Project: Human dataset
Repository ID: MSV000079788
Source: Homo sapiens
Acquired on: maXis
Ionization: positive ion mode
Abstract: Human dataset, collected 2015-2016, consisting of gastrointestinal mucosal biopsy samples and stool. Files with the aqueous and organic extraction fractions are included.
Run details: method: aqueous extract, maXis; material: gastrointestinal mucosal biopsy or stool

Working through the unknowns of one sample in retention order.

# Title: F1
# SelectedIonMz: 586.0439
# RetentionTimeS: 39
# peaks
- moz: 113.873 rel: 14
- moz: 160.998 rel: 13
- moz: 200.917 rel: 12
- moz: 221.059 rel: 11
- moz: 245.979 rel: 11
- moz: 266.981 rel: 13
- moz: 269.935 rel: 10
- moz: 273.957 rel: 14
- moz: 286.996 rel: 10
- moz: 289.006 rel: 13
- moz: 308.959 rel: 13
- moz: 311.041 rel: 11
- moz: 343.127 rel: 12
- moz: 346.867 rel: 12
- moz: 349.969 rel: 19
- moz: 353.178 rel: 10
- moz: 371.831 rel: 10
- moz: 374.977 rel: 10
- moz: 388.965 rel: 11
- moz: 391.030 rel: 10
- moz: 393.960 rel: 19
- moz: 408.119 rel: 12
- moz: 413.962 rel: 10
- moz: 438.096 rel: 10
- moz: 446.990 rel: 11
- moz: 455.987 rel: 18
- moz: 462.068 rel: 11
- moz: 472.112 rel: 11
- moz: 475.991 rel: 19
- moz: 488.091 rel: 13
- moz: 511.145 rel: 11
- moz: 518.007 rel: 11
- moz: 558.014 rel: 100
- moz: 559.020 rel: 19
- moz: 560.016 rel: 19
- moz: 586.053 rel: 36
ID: Candidate ion formulas, none certain: C15H23N3NaO16P2+ (score 0.19, explains 82%). Neutral losses: C2H4 to 558.014.

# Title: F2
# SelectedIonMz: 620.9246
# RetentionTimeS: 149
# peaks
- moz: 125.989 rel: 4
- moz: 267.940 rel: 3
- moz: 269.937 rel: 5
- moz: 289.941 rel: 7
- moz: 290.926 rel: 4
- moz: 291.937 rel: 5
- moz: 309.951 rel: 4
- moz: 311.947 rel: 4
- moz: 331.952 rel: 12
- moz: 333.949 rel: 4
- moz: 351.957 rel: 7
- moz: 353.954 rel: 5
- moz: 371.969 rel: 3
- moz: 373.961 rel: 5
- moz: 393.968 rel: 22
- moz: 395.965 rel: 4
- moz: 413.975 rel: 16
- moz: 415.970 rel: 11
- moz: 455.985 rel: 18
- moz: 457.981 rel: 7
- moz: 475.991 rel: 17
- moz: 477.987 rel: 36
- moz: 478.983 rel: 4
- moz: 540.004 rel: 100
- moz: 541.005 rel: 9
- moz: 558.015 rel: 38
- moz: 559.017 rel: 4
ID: Reads as inorganic or metal-containing ion.

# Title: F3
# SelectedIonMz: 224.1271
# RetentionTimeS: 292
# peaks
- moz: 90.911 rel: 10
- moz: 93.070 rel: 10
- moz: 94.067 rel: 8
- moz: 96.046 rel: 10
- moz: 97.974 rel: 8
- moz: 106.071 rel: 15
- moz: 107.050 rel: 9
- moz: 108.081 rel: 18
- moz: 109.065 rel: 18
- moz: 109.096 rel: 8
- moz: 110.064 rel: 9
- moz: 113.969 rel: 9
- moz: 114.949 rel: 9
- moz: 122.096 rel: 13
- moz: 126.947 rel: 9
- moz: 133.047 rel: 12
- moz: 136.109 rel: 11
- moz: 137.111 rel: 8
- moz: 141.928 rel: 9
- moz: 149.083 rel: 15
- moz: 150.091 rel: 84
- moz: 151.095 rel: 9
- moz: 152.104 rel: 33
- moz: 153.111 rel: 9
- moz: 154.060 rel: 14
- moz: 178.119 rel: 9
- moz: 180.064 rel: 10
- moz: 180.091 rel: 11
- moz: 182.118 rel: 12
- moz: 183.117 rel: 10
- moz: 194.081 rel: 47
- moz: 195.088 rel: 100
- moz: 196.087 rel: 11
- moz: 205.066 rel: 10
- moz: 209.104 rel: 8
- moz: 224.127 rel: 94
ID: Ion formula probably C12H18NO3+.
Annotated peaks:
93.070: C7H9+ loss of C5H9NO3
107.050: C7H7O+ loss of C5H11NO2
108.081: C7H10N+ loss of C5H8O3
109.065: C7H9O+ loss of C5H9NO2
122.096: C8H12N+ loss of C4H6O3
150.091: C9H12NO+ loss of C3H6O2
180.064: C9H10NO3+ loss of C3H8
182.118: C10H16NO2+ loss of C2H2O
194.081: C10H12NO3+ loss of C2H6
224.127: C12H18NO3+ (precursor)
